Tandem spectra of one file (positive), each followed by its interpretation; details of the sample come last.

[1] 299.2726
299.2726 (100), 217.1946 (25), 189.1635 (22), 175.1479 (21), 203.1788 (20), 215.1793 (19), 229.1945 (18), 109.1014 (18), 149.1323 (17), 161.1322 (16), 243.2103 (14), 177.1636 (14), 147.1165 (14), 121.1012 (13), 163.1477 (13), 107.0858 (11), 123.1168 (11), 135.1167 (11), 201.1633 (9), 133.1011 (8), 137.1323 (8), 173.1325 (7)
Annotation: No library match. Formula: undetermined. Small ions: 173.1325 C13H17+, 163.1477 C12H19+, 161.1322 C12H17+, 149.1323 C11H17+, 147.1165 C11H15+, 137.1323 C10H17+, 135.1167 C10H15+, 133.1011 C10H13+, 123.1168 C9H15+, 109.1014 C8H13+, 107.0858 C8H11+. Observed at 453 s.

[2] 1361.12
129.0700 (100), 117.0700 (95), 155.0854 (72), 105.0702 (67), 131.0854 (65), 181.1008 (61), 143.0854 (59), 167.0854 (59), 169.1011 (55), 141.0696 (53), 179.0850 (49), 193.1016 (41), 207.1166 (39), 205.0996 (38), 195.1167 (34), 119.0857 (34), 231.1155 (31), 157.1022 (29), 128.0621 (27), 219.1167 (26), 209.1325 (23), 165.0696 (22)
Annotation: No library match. Formula: undetermined. Small ions: 169.1011 C13H13+, 155.0854 C12H11+, 143.0854 C11H11+, 141.0696 C11H9+, 131.0854 C10H11+, 129.0700 C10H9+, 119.0857 C9H11+, 117.0700 C9H9+, 105.0702 C8H9+. Observed at 458 s.

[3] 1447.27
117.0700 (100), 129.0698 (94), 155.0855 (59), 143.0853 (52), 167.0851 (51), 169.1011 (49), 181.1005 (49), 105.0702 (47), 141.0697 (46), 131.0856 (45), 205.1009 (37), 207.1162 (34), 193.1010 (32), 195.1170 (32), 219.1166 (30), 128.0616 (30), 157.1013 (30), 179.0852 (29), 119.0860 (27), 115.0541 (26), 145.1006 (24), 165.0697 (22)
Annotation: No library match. Formula: undetermined. Small ions: 169.1011 C13H13+, 157.1013 C12H13+, 155.0855 C12H11+, 145.1006 C11H13+, 143.0853 C11H11+, 141.0697 C11H9+, 131.0856 C10H11+, 129.0698 C10H9+, 119.0860 C9H11+, 117.0700 C9H9+, 115.0541 C9H7+, 105.0702 C8H9+. Observed at 460 s.

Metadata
Organisms in the study include: Homo sapiens, Felis catus
MS platform: qExactive
Study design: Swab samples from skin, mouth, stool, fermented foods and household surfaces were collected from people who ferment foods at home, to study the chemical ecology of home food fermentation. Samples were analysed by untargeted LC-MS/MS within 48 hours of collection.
Extract: 70% methanol swab extract
Method: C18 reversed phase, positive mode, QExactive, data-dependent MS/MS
Project: Fermentation Festival Samples GNPS
Accession: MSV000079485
